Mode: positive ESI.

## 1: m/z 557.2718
Vs (50-100%): 385.1250 [C19H22NaO7+], 557.2700 [C29H42NaO9+ (precursor)]
S (15-50%): 127.0370 [C4H8NaO3+], 201.0596 [C5H13O8+], 226.1385
M (4-15%): 158.1033, 220.2779, 473.2475, 481.2921, 539.2488
W (0-4%): 121.0995, 386.3836, 432.3270, 465.1651
Best ion formula, uncertain: C29H42NaO9+. Retention 672 s.

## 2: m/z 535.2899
Vs (50-100%): 57.0697 [C4H9+], 71.0856 [C5H11+], 81.0696 [C6H9+], 95.0489 [C6H7O+], 95.0846 [C7H11+], 125.0599 [C7H9O2+], 135.0800 [C9H11O+], 145.0644 [C10H9O+], 147.0797 [C10H11O+], 175.0738, 177.0898 [C11H13O2+], 187.0745 [C12H11O2+], 193.0865 [C11H13O3+], 203.0699 [C12H11O3+], 213.0892, 235.1109 [C17H15O+], 255.1375 [C17H19O2+]
S (15-50%): 211.1097
Best ion formula, uncertain: C29H43O9+. Retention 672 s.

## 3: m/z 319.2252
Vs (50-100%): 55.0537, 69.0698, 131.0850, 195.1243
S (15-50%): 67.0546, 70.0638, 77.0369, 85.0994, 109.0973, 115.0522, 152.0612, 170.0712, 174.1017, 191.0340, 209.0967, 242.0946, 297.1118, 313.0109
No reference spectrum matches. Formula: undetermined. Fragments with one fitting formula: 131.0850 C10H11+, 69.0698 C5H9+, 67.0546 C5H7+, 55.0537 C4H7+. Retention 672 s.

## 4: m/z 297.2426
Vs (50-100%): 55.0176 [C3H3O+], 55.0540 [C4H7+], 81.0701 [C6H9+]
S (15-50%): 57.0694 [C4H9+], 69.0695 [C5H9+], 79.0544 [C6H7+], 93.0686, 95.0853 [C7H11+], 105.0684
M (4-15%): 67.0528, 71.0847 [C5H11+], 91.0539 [C7H7+], 108.0880, 109.1001 [C8H13+], 121.1002 [C9H13+], 167.0370, 169.1201, 282.0504
Tentatively the lipid FA 18:2;O (C18H32O3, [M+H]+). Retention 673 s.

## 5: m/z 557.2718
Vs (50-100%): 385.1240 [C19H22NaO7+], 557.2717 [C29H42NaO9+ (precursor)]
S (15-50%): 161.0953 [C11H13O+], 497.3229
M (4-15%): 113.0954 [C7H13O+], 205.0824 [C10H14NaO3+], 239.1044 [C14H16NaO2+], 287.0867, 369.1984, 427.2025, 433.2180 [C22H34NaO7+], 528.1311
W (0-4%): 149.0415, 341.1385 [C20H21O5+], 386.6772, 394.3701
Best ion formula, uncertain: C29H42NaO9+. Retention 673 s.

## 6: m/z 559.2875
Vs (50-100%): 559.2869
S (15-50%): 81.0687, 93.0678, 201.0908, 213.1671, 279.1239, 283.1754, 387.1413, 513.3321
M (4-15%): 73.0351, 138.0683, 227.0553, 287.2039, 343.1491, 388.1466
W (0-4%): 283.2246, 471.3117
Best ion formula, uncertain: C29H44NaO9+. Retention 674 s.

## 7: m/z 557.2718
Vs (50-100%): 557.2714 [C29H42NaO9+ (precursor)]
S (15-50%): 385.1259 [C19H22NaO7+]
M (4-15%): 81.0328 [C5H5O+], 91.0531 [C7H7+], 125.0600 [C7H9O2+], 165.1263 [C11H17O+], 168.9926, 255.1327, 449.0636, 479.2654, 513.2380
W (0-4%): 261.0408, 279.1544, 301.1698, 357.1290, 464.9959, 554.1248
Best ion formula, uncertain: C29H42NaO9+. Retention 675 s.

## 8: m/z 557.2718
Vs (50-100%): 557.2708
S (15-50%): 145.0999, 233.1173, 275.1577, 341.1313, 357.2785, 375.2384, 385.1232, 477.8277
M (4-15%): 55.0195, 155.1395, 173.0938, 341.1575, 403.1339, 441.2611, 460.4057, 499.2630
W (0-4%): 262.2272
Best ion formula, uncertain: C29H42NaO9+. A better scan would help confirm this. Retention 676 s.

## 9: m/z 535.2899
Vs (50-100%): 71.0852 [C5H11+]
S (15-50%): 57.0690 [C4H9+], 69.0332 [C4H5O+], 69.0694 [C5H9+], 83.0490 [C5H7O+], 95.0487 [C6H7O+], 105.0700 [C8H9+], 123.0434 [C7H7O2+], 135.0790, 145.1008 [C11H13+], 157.1001 [C12H13+], 163.0727, 175.0751 [C11H11O2+], 179.0854 [C14H11+], 213.0919, 271.1339, 273.1127 [C16H17O4+], 345.1302
Best ion formula, uncertain: C29H43O9+. Retention 677 s.
Possible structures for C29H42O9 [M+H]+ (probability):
Helveticoside, CC1OC(OC2CCC3(C=O)C4CCC5(C)C(C6=CC(=O)OC6)CCC5(O)C4CCC3(O)C2)CC(O)C1O: 11%
something else: 89%

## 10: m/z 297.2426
Vs (50-100%): 55.0178 [C3H3O+], 55.0536 [C4H7+], 67.0536 [C5H7+], 79.0541 [C6H7+], 81.0697 [C6H9+]
S (15-50%): 57.0340 [C3H5O+], 57.0690 [C4H9+], 69.0693 [C5H9+], 81.0150, 83.0488 [C5H7O+], 83.0848 [C6H11+], 93.0702 [C7H9+], 95.0860 [C7H11+], 109.1013 [C8H13+], 111.0800 [C7H11O+]
M (4-15%): 71.0841, 85.0634, 97.0642 [C6H9O+]
Tentatively the lipid FA 18:2;O (C18H32O3, [M+H]+). Retention 677 s.

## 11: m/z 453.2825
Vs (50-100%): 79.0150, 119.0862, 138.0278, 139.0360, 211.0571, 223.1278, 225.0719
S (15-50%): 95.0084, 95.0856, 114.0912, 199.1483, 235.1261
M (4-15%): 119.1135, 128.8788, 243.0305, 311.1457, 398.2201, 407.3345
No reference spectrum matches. Formula: undetermined. Fragments with one fitting formula: 114.0912 C6H12NO+, 95.0856 C7H11+. Retention 678 s.

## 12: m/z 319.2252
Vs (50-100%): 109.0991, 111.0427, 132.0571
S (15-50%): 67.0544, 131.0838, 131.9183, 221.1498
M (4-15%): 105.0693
The ion is C18H32NaO3+. This ion alone may not settle the call. Retention 678 s.

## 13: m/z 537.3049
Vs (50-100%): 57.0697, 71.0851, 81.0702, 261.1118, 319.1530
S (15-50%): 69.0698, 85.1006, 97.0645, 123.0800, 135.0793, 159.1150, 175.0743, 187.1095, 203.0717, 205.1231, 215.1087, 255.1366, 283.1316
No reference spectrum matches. Formula: undetermined. Fragments with one fitting formula: 123.0800 C8H11O+, 97.0645 C6H9O+, 85.1006 C6H13+, 81.0702 C6H9+, 71.0851 C5H11+, 69.0698 C5H9+, 57.0697 C4H9+. Retention 678 s.

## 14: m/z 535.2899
Vs (50-100%): 97.0643 [C6H9O+], 147.0806 [C10H11O+], 161.0602 [C10H9O2+], 163.0760 [C10H11O2+], 165.0528, 175.0750 [C11H11O2+], 177.0908 [C11H13O2+], 185.0983, 203.1046, 229.0847 [C14H13O3+], 257.1180
S (15-50%): 105.0703 [C8H9+], 133.0657, 135.0439 [C8H7O2+], 207.1124, 239.1073 [C16H15O2+], 256.1433, 283.1361
Best ion formula, uncertain: C29H43O9+. A better scan would help confirm this. Retention 679 s.

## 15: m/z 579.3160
Vs (50-100%): 71.0853 [C5H11+], 109.1010 [C8H13+], 145.0641 [C10H9O+], 159.0795 [C11H11O+], 173.0954 [C12H13O+], 175.0730, 187.0741, 197.0958 [C14H13O+], 199.1137, 213.0912 [C14H13O2+], 229.0860 [C14H13O3+], 241.0847 [C15H13O3+], 241.1228 [C16H17O2+]
S (15-50%): 57.0701 [C4H9+], 135.0794 [C9H11O+], 191.1047, 227.1027, 251.1070 [C17H15O2+]
Best ion formula, uncertain: C31H47O10+. Retention 679 s.

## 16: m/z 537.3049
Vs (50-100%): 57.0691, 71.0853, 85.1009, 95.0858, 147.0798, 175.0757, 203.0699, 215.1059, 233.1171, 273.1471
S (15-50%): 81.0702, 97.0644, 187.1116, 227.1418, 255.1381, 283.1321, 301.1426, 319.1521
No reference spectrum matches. Formula: undetermined. Fragments with one fitting formula: 97.0644 C6H9O+, 95.0858 C7H11+, 85.1009 C6H13+, 81.0702 C6H9+, 71.0853 C5H11+. Retention 680 s.

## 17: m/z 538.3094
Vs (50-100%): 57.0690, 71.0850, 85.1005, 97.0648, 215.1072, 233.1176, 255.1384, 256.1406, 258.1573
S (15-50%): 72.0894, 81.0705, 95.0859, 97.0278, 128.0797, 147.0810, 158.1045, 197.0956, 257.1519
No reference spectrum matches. Formula: undetermined. Fragments with one fitting formula: 97.0648 C6H9O+, 95.0859 C7H11+, 85.1005 C6H13+, 71.0850 C5H11+. Retention 680 s.

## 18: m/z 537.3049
Vs (50-100%): 71.0854 [C5H11+], 95.0856 [C7H11+], 319.1542 [C18H23O5+]
S (15-50%): 57.0698 [C4H9+], 81.0696 [C6H9+], 85.1014 [C6H13+], 97.0645 [C6H9O+], 131.0849 [C10H11+], 175.0758 [C11H11O2+], 189.1274 [C13H17O+], 215.1071 [C14H15O2+], 227.1439, 233.1179 [C14H17O3+], 257.1524 [C17H21O2+], 261.1109 [C15H17O4+], 273.1492 [C17H21O3+], 279.1224 [C15H19O5+], 301.1443
Best ion formula, uncertain: C29H45O9+. Retention 681 s.

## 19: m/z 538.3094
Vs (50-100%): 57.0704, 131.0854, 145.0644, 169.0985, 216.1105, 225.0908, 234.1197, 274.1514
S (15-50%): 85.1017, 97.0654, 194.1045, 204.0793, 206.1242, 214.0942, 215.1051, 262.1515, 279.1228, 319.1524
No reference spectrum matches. Formula: undetermined. Fragments with one fitting formula: 131.0854 C10H11+, 57.0704 C4H9+. Retention 682 s.

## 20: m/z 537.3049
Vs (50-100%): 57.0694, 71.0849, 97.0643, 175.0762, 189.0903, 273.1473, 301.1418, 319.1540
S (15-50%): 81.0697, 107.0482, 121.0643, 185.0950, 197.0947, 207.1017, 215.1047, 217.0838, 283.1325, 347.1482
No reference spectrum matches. Formula: undetermined. Fragments with one fitting formula: 121.0643 C8H9O+, 97.0643 C6H9O+, 81.0697 C6H9+, 71.0849 C5H11+, 57.0694 C4H9+. Retention 682 s.

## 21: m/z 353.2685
Vs (50-100%): 67.0540 [C5H7+], 81.0699 [C6H9+], 95.0858 [C7H11+]
S (15-50%): 69.0698 [C5H9+], 79.0542 [C6H7+], 91.0540 [C7H7+], 93.0689 [C7H9+], 105.0701 [C8H9+], 107.0856 [C8H11+], 109.1013 [C8H13+], 121.1013 [C9H13+], 133.1008 [C10H13+], 135.1165 [C10H15+], 145.1019 [C11H13+]
M (4-15%): 55.0539 [C4H7+], 57.0338 [C3H5O+], 77.0387 [C6H5+], 161.1324 [C12H17+]
Probably MG 18:3, C21H36O4, as [M+H]+. Retention 685 s.

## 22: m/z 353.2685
Vs (50-100%): 67.0538 [C5H7+], 81.0695 [C6H9+], 93.0691 [C7H9+], 95.0855 [C7H11+]
S (15-50%): 55.0534 [C4H7+], 57.0331 [C3H5O+], 69.0699 [C5H9+], 79.0539 [C6H7+], 105.0697 [C8H9+], 107.0846 [C8H11+], 109.1002 [C8H13+], 117.0689 [C9H9+], 121.1006 [C9H13+], 131.0849 [C10H11+]
M (4-15%): 57.0687, 91.0543 [C7H7+], 147.1168 [C11H15+], 211.0982
Probably MG 18:3, C21H36O4, as [M+H]+. Retention 686 s.

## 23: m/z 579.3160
Vs (50-100%): 57.0700 [C4H9+], 85.1013 [C6H13+], 95.0853 [C7H11+], 185.0945, 201.0908 [C13H13O2+], 213.0896
S (15-50%): 71.0847 [C5H11+], 95.0490 [C6H7O+], 109.1013 [C8H13+], 119.0849 [C9H11+], 139.0378, 147.0802 [C10H11O+], 161.0945, 173.0972, 197.0953 [C14H13O+], 203.1072 [C13H15O2+], 315.1226 [C18H19O5+], 317.1010 [C17H17O6+]
Best ion formula, uncertain: C31H47O10+. Retention 687 s.

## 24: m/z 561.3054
Vs (50-100%): 57.0698 [C4H9+], 71.0849 [C5H11+], 95.0486 [C6H7O+], 109.1018 [C8H13+], 113.0242, 117.0696 [C9H9+], 133.0641 [C9H9O+], 137.0589 [C8H9O2+], 143.0856 [C11H11+], 187.0739, 211.1113 [C15H15O+], 223.1105, 241.1208, 251.1069 [C17H15O2+], 269.1165 [C17H17O3+], 315.1235 [C18H19O5+]
S (15-50%): 81.0698 [C6H9+], 199.0768
Best ion formula, uncertain: C31H45O9+. Retention 688 s.

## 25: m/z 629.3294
Vs (50-100%): 629.3287 [C33H50NaO10+ (precursor)]
S (15-50%): 385.1242 [C19H22NaO7+]
M (4-15%): 65.0382 [C5H5+], 67.0534 [C5H7+], 71.0839, 79.0202, 95.0834, 213.1477 [C12H21O3+], 233.1158, 247.0958 [C14H15O4+], 339.1076 [C16H19O8+], 341.1328 [C27H17+], 375.1771 [C19H28NaO6+], 585.3365, 591.3005
W (0-4%): 300.0982 [C17H16O5+•], 331.1857, 367.1096
Best ion formula, uncertain: C33H50NaO10+. This ion alone may not settle the call. Retention 688 s.

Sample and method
Sample origin: Austrobuxus carunculatus
Preparation in this study: Fruit extracted with ethyl acetate; Agilent 6540 Q-TOF LC-MS/MS, DDA, positive ionisation.
Extract: ethyl acetate
Material: fruit
Method: Agilent 6540 Q-TOF, DDA, positive mode
Dataset: Austrobuxus carunculatus submission
